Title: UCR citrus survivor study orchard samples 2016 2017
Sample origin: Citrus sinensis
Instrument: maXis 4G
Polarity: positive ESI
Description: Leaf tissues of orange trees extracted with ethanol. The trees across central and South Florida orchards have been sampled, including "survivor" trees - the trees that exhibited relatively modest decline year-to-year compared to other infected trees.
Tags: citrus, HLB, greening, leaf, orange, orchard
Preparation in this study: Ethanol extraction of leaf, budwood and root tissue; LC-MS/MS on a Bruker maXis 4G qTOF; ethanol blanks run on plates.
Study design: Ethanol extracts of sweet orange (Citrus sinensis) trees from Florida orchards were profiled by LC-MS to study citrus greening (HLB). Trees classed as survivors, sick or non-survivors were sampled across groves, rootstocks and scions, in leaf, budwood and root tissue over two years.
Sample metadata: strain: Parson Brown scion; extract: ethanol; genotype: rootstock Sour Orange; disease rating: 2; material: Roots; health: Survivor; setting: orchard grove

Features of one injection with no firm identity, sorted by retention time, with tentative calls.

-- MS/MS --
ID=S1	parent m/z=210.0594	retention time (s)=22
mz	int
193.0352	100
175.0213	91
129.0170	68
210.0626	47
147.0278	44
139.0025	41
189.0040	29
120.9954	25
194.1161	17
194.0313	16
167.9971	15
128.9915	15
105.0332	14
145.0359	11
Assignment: The ion is C6H12NO7+.

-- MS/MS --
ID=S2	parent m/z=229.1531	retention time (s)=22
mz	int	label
229.1531	100	C11H21N2O3+ (precursor)
142.0853	12	C7H12NO2+ (loss of C4H9NO)
124.0732	2
175.0349	1
184.0993	1
126.0902	1	C7H12NO+
211.0652	1
170.0774	1
141.0636	1
143.0817	1
114.0534	1	C5H8NO2+
182.0354	1
100.0724	1
227.0672	1
Assignment: [M]+ of C11H21N2O3; best candidate, uncertain: Tmap, CC(C(=O)N1CCCC1C(=O)[O-])[N+](C)(C)C. A better scan would help confirm this. (p = 0.63).
Possible structures for C11H20N2O3 [M]+ (probability): Tmap, CC(C(=O)N1CCCC1C(=O)[O-])[N+](C)(C)C, p=63%; none of these, p=37%

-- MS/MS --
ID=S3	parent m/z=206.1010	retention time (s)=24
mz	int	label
188.0898	100	C8H14NO4+ (loss of H2O)
146.0793	49	C6H12NO3+ (loss of C2H4O2)
142.0842	31	C7H12NO2+ (loss of CH2O2 + H2O)
206.1021	27	C8H16NO5+ (precursor)
188.0667	13
83.0503	8
101.0614	6
187.0875	6
183.0405	5
189.0925	5
100.0543	4
118.0260	4
145.8755	4
143.0818	4
Assignment: The ion is C8H16NO5+. A better scan would help confirm this. (p = 0.96)

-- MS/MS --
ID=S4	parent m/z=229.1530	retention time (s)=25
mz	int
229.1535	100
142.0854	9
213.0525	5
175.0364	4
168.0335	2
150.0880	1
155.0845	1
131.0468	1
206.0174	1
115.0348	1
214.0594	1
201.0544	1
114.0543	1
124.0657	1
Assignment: Tentative composition C11H21N2O3+. A better scan would help confirm this.

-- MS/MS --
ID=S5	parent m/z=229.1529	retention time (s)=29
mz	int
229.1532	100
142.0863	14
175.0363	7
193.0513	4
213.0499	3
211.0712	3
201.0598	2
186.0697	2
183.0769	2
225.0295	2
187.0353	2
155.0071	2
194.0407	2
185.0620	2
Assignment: Tentative composition C11H21N2O3+. A better scan would help confirm this.

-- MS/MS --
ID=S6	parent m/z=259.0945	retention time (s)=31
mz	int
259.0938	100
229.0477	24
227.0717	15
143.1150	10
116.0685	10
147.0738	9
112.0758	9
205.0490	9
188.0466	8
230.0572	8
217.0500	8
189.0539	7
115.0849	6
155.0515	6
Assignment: Tentative composition C15H15O4+.

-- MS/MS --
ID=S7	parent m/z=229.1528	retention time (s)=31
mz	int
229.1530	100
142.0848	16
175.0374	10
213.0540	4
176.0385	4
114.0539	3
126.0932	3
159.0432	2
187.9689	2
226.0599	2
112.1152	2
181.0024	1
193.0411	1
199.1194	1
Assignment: Tentative composition C11H21N2O3+. A better scan would help confirm this.

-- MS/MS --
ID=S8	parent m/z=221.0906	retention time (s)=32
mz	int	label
175.0847	100	C10H11N2O+ (loss of CH2O2)
203.0792	76	C11H11N2O2+ (loss of H2O)
221.0913	56	C11H13N2O3+ (precursor)
130.0639	50	C9H8N+ (loss of C2H5NO3)
158.0590	40	C10H8NO+ (loss of CH5NO2)
157.0749	34	C10H9N2+ (loss of CH2O2 + H2O)
132.0433	24	C8H6NO+ (loss of C3H7NO2)
204.0825	16
176.0858	8
148.0766	6
205.0623	5
147.0274	4
133.0440	3
Assignment: [M+H]+ of C11H12N2O3; best candidate, uncertain: Oxindolylalanine, NC(CC1C(=O)Nc2ccccc21)C(=O)O. (p = 0.60).
Possible structures for C11H12N2O3 [M+H]+ (probability): Oxindolylalanine, NC(CC1C(=O)Nc2ccccc21)C(=O)O, p=60%; O=C(O)C1CC2c3ccccc3NOC2N1, p=4%; 2-(3-amino-2-oxo-3,4-dihydro-1H-quinolin-4-yl)acetic acid, NC1C(=O)Nc2ccccc2C1CC(=O)O, p=4%; O=C(O)C1CC2(O)c3ccccc3NC2N1, p=3%; none of these, p=29%

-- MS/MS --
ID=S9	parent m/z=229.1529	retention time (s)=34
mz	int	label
229.1534	100	C11H21N2O3+ (precursor)
142.0848	14	C7H12NO2+ (loss of C4H9NO)
175.0361	4
143.0868	2
124.0752	2	C7H10NO+
213.0526	2
187.0343	2
114.0899	2	C6H12NO+
131.0468	1
201.0601	1
217.0537	1
158.0667	1
170.0827	1
172.0360	1
Assignment: Tentative composition C11H21N2O3+. A better scan would help confirm this. (p = 0.84)

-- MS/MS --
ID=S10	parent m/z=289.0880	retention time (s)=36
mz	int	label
289.0877	100	C10H18NaO8+ (precursor)
203.0529	18	C8H11O6+ (loss of C2H7NaO2)
127.0363	8	C4H8NaO3+
185.0380	4
81.0295	3	C3H6NaO+
128.0699	2
287.1071	1
205.0286	1
145.0072	1
270.0926	1
204.0500	1
120.0664	1
116.0683	1
171.0388	1
Assignment: Likely formula C10H18O8 ([M+Na]+, ion C10H18NaO8+). A better scan would help confirm this. (p = 0.91).
Possible structures for C10H18O8 [M+Na]+ (probability): CC(C)(OC1OC(CO)C(O)C(O)C1O)C(=O)O, p=17%; none of these, p=83%

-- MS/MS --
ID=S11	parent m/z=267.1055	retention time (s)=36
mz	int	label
145.0477	100	C6H9O4+
85.0269	79	C4H5O2+
163.0595	60	C6H11O5+
150.0529	48
127.0383	38	C6H7O3+
136.0611	29
105.0542	16	C4H9O3+
97.0262	13
117.0547	11
91.0360	8
86.0317	7
137.0592	6	C8H9O2+
146.0494	5
99.0396	5
Assignment: The ion is C10H19O8+. A better scan would help confirm this. (p = 0.94)

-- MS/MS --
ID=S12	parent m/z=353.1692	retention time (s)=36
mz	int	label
353.1689	100	C17H25N2O6+ (precursor)
160.0743	90	C10H10NO+
148.0739	29	C9H10NO+
322.1270	26	C16H20NO6+ (loss of CH5N)
310.1250	21	C15H20NO6+ (loss of C2H5N)
191.1163	11	C11H15N2O+
161.0775	8
323.1285	3
149.0777	3
Assignment: Tentatively CNCCc1c[nH]c2ccc(OC3OC(CO)C(O)C(O)C3O)cc12 or a related isomer (C17H24N2O6, [M+H]+). Likely class: Organooxygen compounds. (p = 0.64).
Possible structures for C17H24N2O6 [M+H]+ (probability): CNCCc1c[nH]c2ccc(OC3OC(CO)C(O)C(O)C3O)cc12, p=64%; CNCCc1c[nH]c2cc(OC3OC(CO)C(O)C(O)C3O)ccc12 (in silico), p=3%; none of these, p=33%

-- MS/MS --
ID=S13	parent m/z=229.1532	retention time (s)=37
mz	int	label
229.1529	100	C11H21N2O3+ (precursor)
142.0849	11	C7H12NO2+ (loss of C4H9NO)
187.0361	3
175.0361	3
213.0607	1
214.0612	1
170.0813	1
187.0715	1
172.0509	1
114.0534	1	C5H8NO2+
146.0224	1
155.0848	1
171.0476	1
173.0948	1
Assignment: Tentative composition C11H21N2O3+. (p = 0.60)

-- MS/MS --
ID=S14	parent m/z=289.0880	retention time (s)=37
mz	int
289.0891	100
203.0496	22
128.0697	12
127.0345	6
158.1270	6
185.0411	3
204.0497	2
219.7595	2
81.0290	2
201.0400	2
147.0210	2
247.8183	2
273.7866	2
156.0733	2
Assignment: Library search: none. No formula scored well. By mass alone: 128.0697 C6H10NO2+.

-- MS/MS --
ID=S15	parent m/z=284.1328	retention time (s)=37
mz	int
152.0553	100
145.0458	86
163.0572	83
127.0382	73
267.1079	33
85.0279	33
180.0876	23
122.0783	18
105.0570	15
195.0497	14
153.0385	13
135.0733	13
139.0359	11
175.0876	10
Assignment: Tentative composition C10H22NO8+. A better scan would help confirm this.

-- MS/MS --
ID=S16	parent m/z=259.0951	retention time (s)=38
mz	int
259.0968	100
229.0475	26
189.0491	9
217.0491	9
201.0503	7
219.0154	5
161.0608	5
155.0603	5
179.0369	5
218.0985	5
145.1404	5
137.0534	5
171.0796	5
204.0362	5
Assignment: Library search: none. No formula scored well. Losses from the precursor: C3H6 to 217.0491.

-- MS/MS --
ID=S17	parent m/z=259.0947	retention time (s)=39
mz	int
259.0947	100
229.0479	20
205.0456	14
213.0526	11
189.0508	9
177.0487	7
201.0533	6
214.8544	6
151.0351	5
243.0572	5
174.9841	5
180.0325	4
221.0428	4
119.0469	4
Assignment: The ion is C15H15O4+.

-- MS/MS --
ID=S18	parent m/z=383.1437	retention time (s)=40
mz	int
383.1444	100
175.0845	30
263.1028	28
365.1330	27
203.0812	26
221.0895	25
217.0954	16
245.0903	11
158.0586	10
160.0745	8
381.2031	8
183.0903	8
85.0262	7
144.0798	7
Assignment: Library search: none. No formula scored well. Losses from the precursor: H2O to 365.1330, C6H12O6 to 203.0812. By mass alone: 144.0798 C10H10N+.

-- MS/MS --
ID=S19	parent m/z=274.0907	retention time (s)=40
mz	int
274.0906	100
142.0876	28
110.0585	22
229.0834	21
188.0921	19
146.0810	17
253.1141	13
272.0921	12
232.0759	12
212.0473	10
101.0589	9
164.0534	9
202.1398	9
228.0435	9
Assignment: Tentative composition C11H16NO7+. This ion alone may not settle the call.

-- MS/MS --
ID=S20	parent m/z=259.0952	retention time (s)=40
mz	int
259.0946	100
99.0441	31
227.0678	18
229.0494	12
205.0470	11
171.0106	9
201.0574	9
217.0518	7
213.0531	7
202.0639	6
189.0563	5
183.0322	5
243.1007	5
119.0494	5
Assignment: The ion is C15H15O4+.

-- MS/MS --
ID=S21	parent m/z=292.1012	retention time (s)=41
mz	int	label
274.0908	100	C11H16NO7+ (loss of H2O)
142.0847	16	C7H12NO2+
188.0909	14	C8H14NO4+
146.0822	12
232.0817	10
275.0928	10
200.0838	6
100.0738	5
214.0701	4	C9H12NO5+ (loss of C2H6O3)
145.0467	3
83.0462	3
290.1111	3
Assignment: Tentative composition C11H18NO8+. A better scan would help confirm this. (p = 0.85).
Possible structures (probability): 5-N-Acetyl-2-deoxy-2,3-didehydro-neuraminic acid, CC(=O)NC1C(O)C=C(C(=O)O)OC1C(O)C(O)CO as [M+H]+, p=23%; N-acetylneuraminate, CC(=O)NC1C(O)CC(O)(C(=O)O)OC1C(O)C(O)CO as [M+H-H2O]+, p=12%; N-acetyl-2,7-anhydro-alpha-neuraminic acid, CC(=O)NC1C(O)CC2(C(=O)O)OC(C(O)CO)C1O2 as [M+H]+, p=4%; none of these, p=61%

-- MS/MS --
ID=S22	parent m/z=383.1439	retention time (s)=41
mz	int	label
383.1444	100	C18H19N6O4+ (precursor)
221.0930	27	C14H11N3+•
203.0786	24	C9H9N5O+•
160.0750	21	C10H10NO+
365.1343	20	C18H17N6O3+ (loss of H2O)
263.1025	18	C14H11N6+
322.1305	15
177.0534	15	C10H9O3+
175.0853	14	C10H11N2O+
381.2024	13
217.0966	11
157.0751	10	C10H9N2+
200.0694	10	C12H10NO2+
158.0582	9	C10H8NO+
Assignment: Tentative composition C18H19N6O4+. (p = 0.59)

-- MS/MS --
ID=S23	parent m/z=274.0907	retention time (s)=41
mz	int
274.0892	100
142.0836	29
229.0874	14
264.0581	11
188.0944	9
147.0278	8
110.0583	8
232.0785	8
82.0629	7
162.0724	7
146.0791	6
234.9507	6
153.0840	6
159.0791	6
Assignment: Tentative composition C11H16NO7+. This ion alone may not settle the call.

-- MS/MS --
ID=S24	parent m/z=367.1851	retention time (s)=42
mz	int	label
367.1848	100	C18H27N2O6+ (precursor)
160.0751	20	C10H10NO+
322.1269	9	C16H20NO6+ (loss of C2H7N)
161.0776	2
323.1290	1
205.1325	1	C12H17N2O+
Assignment: Tentatively CN(C)CCc1c[nH]c2ccc(OC3OC(CO)C(O)C(O)C3O)cc12 or a related isomer (C18H26N2O6, [M+H]+). (p = 0.54).
Possible structures for C18H26N2O6 [M+H]+ (probability): CN(C)CCc1c[nH]c2ccc(OC3OC(CO)C(O)C(O)C3O)cc12, p=54%; CN(C)CCc1c[nH]c2cc(OC3OC(CO)C(O)C(O)C3O)ccc12, p=18%; none of these, p=28%

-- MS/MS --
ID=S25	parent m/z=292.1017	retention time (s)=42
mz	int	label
274.0904	100	C11H16NO7+ (loss of H2O)
142.0848	20	C7H12NO2+
188.0898	14	C8H14NO4+
275.0946	13
146.0790	11
232.0812	9
200.0841	8
292.0979	8	C11H18NO8+ (precursor)
128.0689	7	C6H10NO2+
256.0804	6	C11H14NO6+ (loss of 2 H2O)
110.0598	6	C6H8NO+
214.0677	5
100.0722	4
201.0826	4
Assignment: Tentative composition C11H18NO8+. A better scan would help confirm this. (p = 0.85).
Possible structures (probability): 5-N-Acetyl-2-deoxy-2,3-didehydro-neuraminic acid, CC(=O)NC1C(O)C=C(C(=O)O)OC1C(O)C(O)CO as [M+H]+, p=23%; N-acetylneuraminate, CC(=O)NC1C(O)CC(O)(C(=O)O)OC1C(O)C(O)CO as [M+H-H2O]+, p=12%; N-acetyl-2,7-anhydro-alpha-neuraminic acid, CC(=O)NC1C(O)CC2(C(=O)O)OC(C(O)CO)C1O2 as [M+H]+, p=4%; none of these, p=61%

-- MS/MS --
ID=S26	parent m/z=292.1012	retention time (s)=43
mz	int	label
274.0895	100	C11H16NO7+ (loss of H2O)
188.0911	15	C8H14NO4+
110.0548	13
251.0709	12
275.0955	10
146.0802	9	C6H12NO3+
235.0422	9	C8H11O8+ (loss of C3H7N)
231.0564	9
99.0440	7	C5H7O2+
274.0398	6
142.0852	6	C7H12NO2+
177.0050	6
93.0276	6
215.0163	5	C8H7O7+ (loss of C3H11NO)
Assignment: Likely formula C11H17NO8 ([M+H]+, ion C11H18NO8+). (p = 0.70).
Possible structures (probability): 5-N-Acetyl-2-deoxy-2,3-didehydro-neuraminic acid, CC(=O)NC1C(O)C=C(C(=O)O)OC1C(O)C(O)CO as [M+H]+, p=32%; N-acetylneuraminate, CC(=O)NC1C(O)CC(O)(C(=O)O)OC1C(O)C(O)CO as [M+H-H2O]+, p=17%; N-acetyl-2,7-anhydro-alpha-neuraminic acid, CC(=O)NC1C(O)CC2(C(=O)O)OC(C(O)CO)C1O2 as [M+H]+, p=5%; none of these, p=46%

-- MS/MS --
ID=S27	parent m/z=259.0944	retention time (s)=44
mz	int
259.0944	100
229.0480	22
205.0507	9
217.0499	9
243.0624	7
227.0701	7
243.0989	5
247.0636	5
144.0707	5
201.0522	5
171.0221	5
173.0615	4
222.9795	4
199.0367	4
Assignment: Tentative composition C15H15O4+.

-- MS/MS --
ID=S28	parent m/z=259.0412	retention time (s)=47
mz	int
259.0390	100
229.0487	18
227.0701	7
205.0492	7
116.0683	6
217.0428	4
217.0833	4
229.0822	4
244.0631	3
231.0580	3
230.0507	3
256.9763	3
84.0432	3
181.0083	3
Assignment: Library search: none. No formula scored well. By mass alone: 84.0432 C4H6NO+.

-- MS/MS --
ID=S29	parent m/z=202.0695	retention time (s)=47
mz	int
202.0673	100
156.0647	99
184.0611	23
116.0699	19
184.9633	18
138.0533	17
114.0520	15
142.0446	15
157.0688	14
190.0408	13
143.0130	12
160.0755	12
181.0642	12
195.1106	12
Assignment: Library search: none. Candidate ion formulas, none certain: C8H12NO5+, score 0.93. The first would be C8H11NO5 as [M+H]+. If C8H12NO5+: main product ions: 156.0647 C7H10NO3+, 138.0533 C7H8NO2+, 116.0699 C5H10NO2+. Losses from the precursor: CH2O2 to 156.0647, CH2O2 + H2O to 138.0533, C3H2O3 to 116.0699.
